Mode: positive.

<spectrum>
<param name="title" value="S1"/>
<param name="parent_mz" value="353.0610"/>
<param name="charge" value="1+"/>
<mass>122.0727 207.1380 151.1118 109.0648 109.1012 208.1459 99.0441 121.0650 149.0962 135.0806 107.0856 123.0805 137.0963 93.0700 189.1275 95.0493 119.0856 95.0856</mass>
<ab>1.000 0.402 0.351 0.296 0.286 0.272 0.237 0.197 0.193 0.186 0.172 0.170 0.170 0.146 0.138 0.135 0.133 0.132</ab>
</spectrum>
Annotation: Low-mass fragments fit 151.1118 C10H15O+, 149.0962 C10H13O+, 137.0963 C9H13O+, 135.0806 C9H11O+, 123.0805 C8H11O+, 121.0650 C8H9O+, 119.0856 C9H11+, 109.1012 C8H13+, 109.0648 C7H9O+, 107.0856 C8H11+, 99.0441 C5H7O2+, 95.0856 C7H11+, 95.0493 C6H7O+, 93.0700 C7H9+. No formula scored well. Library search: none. Retention time: 415 s.

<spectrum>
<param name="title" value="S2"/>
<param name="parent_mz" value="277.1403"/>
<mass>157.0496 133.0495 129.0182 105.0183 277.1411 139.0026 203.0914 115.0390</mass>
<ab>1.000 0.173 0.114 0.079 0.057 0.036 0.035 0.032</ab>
<label>"C7H9O4+" "C5H9O4+" "C5H5O4+" "C3H5O4+" "precursor" "" "" ""</label>
</spectrum>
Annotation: Ion formula probably C14H22NaO4+. A better scan would help confirm this. Retention time: 427 s.

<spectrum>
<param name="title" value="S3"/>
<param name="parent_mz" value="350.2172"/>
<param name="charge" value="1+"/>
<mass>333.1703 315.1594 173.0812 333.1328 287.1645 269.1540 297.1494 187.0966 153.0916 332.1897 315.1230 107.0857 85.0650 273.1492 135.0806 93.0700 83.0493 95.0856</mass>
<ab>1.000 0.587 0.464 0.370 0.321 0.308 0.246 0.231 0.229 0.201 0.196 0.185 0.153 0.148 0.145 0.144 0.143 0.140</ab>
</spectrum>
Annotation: Ion formula probably C16H32NO7+. A better scan would help confirm this. Much of the strong signal is not assigned to this ion. Retention time: 416 s.

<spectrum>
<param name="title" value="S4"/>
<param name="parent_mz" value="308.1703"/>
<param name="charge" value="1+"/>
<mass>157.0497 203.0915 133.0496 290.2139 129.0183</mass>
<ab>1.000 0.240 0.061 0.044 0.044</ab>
<label>"C7H9O4+" "C9H15O5+" "C5H9O4+" "" "C5H5O4+"</label>
</spectrum>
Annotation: Ion C13H26NO7+, likely [M+NH4]+ of C13H22O7; structure open. Retention time: 418 s.

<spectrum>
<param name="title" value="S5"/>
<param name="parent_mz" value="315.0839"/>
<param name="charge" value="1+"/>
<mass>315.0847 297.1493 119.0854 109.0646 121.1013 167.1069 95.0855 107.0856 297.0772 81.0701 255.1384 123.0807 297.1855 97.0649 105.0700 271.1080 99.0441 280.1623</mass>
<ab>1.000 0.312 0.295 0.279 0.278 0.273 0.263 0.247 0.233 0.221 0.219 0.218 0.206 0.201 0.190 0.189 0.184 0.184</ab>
<label>"precursor" "" "C9H11+" "C7H9O+" "C9H13+" "" "C7H11+" "C8H11+" "" "C6H9+" "" "C8H11O+" "" "C6H9O+" "C8H9+" "" "C5H7O2+" ""</label>
</spectrum>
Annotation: Ion formula probably C15H16NaO6+. The call may need more than this one scan. Retention time: 420 s.

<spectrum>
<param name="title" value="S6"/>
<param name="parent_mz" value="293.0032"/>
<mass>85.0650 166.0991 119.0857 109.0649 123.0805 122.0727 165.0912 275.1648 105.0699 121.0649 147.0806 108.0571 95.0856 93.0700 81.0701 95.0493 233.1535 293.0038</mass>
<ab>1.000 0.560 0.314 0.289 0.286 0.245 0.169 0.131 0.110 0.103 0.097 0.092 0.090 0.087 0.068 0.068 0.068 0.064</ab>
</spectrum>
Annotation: Low-mass fragments fit 85.0650 C5H9O+, 81.0701 C6H9+. No formula scored well. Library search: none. Retention time: 421 s.

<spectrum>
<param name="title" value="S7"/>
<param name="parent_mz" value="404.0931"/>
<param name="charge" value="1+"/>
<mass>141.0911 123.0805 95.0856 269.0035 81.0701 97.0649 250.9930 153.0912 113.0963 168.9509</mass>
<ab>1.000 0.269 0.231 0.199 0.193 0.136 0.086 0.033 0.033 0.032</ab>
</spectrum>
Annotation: Low-mass fragments fit 141.0911 C8H13O2+, 123.0805 C8H11O+, 97.0649 C6H9O+, 95.0856 C7H11+, 81.0701 C6H9+. Tentative formulas, best first: C23H15FNO5+, score 0.24; C14H18N3O11+, score 0.16; C16H23NO7PS+, score 0.14. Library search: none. Retention time: 428 s.

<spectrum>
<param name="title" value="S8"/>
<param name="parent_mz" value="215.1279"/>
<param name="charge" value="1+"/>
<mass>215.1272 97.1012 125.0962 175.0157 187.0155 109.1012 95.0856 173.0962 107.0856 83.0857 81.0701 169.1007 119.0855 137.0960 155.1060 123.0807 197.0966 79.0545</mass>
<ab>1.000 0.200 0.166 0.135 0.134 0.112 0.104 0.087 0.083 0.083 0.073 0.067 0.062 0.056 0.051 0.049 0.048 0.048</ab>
<label>"precursor" "C7H13+" "C8H13O+" "" "" "C8H13+" "C7H11+" "" "C8H11+" "C6H11+" "C6H9+" "" "C9H11+" "C9H13O+" "C9H15O2+" "C8H11O+" "" "C6H7+"</label>
</spectrum>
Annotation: Ion C11H19O4+, likely [M+H]+ of C11H18O4; structure open. Retention time: 427 s.

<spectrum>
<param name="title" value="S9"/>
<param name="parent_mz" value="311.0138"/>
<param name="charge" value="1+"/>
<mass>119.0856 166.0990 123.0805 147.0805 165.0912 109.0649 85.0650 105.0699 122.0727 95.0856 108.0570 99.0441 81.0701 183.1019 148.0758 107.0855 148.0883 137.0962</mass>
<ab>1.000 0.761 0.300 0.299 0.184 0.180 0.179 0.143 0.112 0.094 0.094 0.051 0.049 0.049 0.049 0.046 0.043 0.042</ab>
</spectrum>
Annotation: Low-mass fragments fit 109.0649 C7H9O+, 105.0699 C8H9+, 99.0441 C5H7O2+, 95.0856 C7H11+, 85.0650 C5H9O+. No formula scored well. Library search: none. Retention time: 421 s.

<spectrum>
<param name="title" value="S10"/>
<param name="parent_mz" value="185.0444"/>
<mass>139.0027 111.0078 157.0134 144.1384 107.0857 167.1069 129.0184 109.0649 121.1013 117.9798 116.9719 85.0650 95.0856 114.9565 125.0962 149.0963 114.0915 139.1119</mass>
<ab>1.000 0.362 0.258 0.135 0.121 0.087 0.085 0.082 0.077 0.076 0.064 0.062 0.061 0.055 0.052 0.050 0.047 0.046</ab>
<label>"" "C5H3O3+" "C6H5O5+" "" "" "" "C5H5O4+" "" "" "" "" "C5H9O+" "" "" "" "" "" ""</label>
</spectrum>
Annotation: Ion formula probably C8H9O5+. The call may need more than this one scan. Retention time: 421 s.
Chance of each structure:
  3-ethoxycarbonylpent-2-enedioic acid, CCOC(=O)C(=CC(=O)O)CC(=O)O as [M+H-H2O]+, p=0.18
  ethyl 2-(2,5-dioxofuran-3-yl)acetate, CCOC(=O)CC1=CC(=O)OC1=O as [M+H]+, p=0.13
  Ethyl aconitate, CCOC(=O)C=C(CC(=O)O)C(=O)O as [M+H-H2O]+, p=0.10
  ethyl (2E)-2-(4-hydroxy-5-oxofuran-2-ylidene)acetate, CCOC(=O)C=C1C=C(O)C(=O)O1 as [M+H]+, p=0.03
  not listed, p=0.56

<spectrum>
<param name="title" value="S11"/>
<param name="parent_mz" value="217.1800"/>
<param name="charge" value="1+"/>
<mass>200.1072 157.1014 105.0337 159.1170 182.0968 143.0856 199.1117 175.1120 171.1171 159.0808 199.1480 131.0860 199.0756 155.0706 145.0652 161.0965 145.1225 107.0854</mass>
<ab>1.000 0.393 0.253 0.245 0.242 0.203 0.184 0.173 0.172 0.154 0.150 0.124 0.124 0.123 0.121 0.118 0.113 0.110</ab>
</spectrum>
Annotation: Ion C12H25O3+, likely [M+H]+ of C12H24O3; structure open. Much of the strong signal is not assigned to this ion. Retention time: 433 s.

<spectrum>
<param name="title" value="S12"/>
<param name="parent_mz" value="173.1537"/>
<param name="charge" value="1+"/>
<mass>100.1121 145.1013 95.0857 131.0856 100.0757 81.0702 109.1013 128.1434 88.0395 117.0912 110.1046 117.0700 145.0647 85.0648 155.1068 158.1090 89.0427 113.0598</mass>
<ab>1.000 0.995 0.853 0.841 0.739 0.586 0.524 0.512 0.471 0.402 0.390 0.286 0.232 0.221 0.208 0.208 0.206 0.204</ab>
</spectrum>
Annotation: Losses from the precursor: C4H8 to 117.0912. Low-mass fragments fit 128.1434 C8H18N+, 117.0912 C6H13O2+, 100.1121 C6H14N+, 100.0757 C5H10NO+, 85.0648 C5H9O+. No formula scored well. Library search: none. Retention time: 424 s.

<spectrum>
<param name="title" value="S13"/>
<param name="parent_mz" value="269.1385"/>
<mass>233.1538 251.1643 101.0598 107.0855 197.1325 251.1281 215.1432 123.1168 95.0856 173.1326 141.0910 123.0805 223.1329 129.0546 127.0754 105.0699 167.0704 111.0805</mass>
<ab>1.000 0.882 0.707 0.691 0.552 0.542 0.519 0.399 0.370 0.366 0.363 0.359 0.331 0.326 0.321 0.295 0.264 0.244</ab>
<label>"" "" "C5H9O2+" "C8H11+" "" "C14H19O4+" "" "C9H15+" "C7H11+" "C13H17+" "C8H13O2+" "C8H11O+" "C13H19O3+" "C6H9O3+" "C7H11O2+" "C8H9+" "C9H11O3+" "C7H11O+"</label>
</spectrum>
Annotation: Ion formula C14H21O5+; adduct and structure open. Retention time: 427 s.

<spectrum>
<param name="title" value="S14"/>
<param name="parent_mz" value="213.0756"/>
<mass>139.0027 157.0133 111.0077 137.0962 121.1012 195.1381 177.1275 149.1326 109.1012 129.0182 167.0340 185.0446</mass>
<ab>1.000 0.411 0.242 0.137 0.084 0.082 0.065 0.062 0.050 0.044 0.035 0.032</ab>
<label>"" "C6H5O5+" "C5H3O3+" "" "" "" "" "" "" "C5H5O4+" "" ""</label>
</spectrum>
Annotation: Ion C10H13O5+, likely [M+H]+ of C10H12O5; structure open. Retention time: 417 s.
Chance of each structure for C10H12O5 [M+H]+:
  butyl 2-(2,5-dioxofuran-3-yl)acetate, CCCCOC(=O)CC1=CC(=O)OC1=O, p=0.08
  5-butoxycarbonylfuran-2-carboxylic acid, CCCCOC(=O)c1ccc(C(=O)O)o1, p=0.04
  CC(C)COC(=O)C=C1C=C(O)C(=O)O1, p=0.04
  not listed, p=0.84

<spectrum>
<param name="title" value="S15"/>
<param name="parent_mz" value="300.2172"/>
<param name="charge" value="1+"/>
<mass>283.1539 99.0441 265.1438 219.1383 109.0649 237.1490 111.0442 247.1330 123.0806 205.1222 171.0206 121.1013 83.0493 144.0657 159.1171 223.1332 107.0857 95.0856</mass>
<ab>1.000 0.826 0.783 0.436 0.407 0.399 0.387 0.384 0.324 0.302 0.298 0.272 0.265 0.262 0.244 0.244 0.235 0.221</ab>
<label>"" "C5H7O2+" "" "C14H19O2+" "C7H9O+" "C14H21O3+" "C6H7O2+" "" "C8H11O+" "C13H17O2+" "" "C9H13+" "C5H7O+" "" "C12H15+" "C13H19O3+" "C8H11+" "C7H11+"</label>
</spectrum>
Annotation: Ion formula probably C16H30NO4+. A better scan would help confirm this. Retention time: 426 s.

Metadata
Source given for the study: environmental samples
Instrument: Q Exactive
Study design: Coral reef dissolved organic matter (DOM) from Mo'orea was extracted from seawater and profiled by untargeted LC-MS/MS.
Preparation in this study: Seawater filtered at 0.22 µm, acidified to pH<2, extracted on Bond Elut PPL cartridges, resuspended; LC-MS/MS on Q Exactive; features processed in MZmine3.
Setting: coral reef, Mo'orea
Method: Q Exactive LC-MS/MS, PPL extract
Material: seawater DOM (PPL extract)
Study: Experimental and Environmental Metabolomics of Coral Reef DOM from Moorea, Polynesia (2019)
